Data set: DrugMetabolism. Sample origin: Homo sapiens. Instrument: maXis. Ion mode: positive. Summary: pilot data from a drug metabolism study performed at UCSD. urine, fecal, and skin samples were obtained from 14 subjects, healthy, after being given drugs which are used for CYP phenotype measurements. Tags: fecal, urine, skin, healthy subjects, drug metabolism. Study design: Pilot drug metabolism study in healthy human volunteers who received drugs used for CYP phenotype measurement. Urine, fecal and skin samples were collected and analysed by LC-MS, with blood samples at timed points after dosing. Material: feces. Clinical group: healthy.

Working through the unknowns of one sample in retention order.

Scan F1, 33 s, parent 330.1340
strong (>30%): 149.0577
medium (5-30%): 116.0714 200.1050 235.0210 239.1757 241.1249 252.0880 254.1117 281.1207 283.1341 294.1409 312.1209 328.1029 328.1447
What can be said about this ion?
Neutral losses: H2O to 312.1209. Candidate ion formulas, none certain: C13H25NNaO5S+, score 0.11.

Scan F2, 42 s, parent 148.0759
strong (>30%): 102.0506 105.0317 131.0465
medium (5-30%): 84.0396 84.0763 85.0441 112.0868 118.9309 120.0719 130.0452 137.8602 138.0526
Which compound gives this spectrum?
Best ion formula, uncertain: C9H10NO+. Much of the strong signal is not assigned to this ion.

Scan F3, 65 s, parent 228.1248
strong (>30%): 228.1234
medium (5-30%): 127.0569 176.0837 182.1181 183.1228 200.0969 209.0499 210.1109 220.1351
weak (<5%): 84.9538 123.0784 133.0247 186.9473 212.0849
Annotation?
Best ion formula, uncertain: C11H18NO4+. This scan alone may not settle the call.

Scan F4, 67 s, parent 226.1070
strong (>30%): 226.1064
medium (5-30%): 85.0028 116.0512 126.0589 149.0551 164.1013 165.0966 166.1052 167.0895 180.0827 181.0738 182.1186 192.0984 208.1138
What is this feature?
Best ion formula, uncertain: C11H16NO4+. The call may need more than this one scan.

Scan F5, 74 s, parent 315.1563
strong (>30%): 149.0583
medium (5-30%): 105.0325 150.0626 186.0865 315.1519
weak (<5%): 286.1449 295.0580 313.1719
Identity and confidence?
Candidate ion formulas, none certain: C14H23N2O6+, score 0.11.

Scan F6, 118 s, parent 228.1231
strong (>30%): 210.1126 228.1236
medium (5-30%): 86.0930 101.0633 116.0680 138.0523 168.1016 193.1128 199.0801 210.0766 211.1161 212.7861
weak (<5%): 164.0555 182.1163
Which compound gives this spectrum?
Tentatively Dimetofrine, CNCC(O)c1cc(OC)c(O)c(OC)c1 or a related isomer (C11H17NO4, [M+H]+). Confidence 0.56.
Assigned peaks: 168.1016 = C9H14NO2+ (C2H4O2 lost); 182.1163 = C10H16NO2+ (CH2O2 lost); 210.1126 = C11H16NO3+ (H2O lost); 228.1236 = C11H18NO4+ (precursor)
Candidates for C11H17NO4 [M+H]+, with the chance of each: Dimetofrine, CNCC(O)c1cc(OC)c(O)c(OC)c1, p=0.36; something else, p=0.64

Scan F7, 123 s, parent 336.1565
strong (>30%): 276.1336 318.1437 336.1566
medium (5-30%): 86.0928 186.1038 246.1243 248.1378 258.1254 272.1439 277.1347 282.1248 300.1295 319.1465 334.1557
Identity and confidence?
Ion C16H22N3O5+, likely [M+H]+ of C16H21N3O5; structure open. Confidence 0.90.
Assigned peaks: 248.1378 = C13H18N3O2+ (C3H4O3 lost); 276.1336 = C14H18N3O3+ (C2H4O2 lost); 318.1437 = C16H20N3O4+ (H2O lost); 336.1566 = C16H22N3O5+ (precursor)

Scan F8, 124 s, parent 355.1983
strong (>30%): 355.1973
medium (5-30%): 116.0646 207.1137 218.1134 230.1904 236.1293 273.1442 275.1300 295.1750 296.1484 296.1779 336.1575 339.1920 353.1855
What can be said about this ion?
Neutral losses: C2H4O2 to 295.1750.
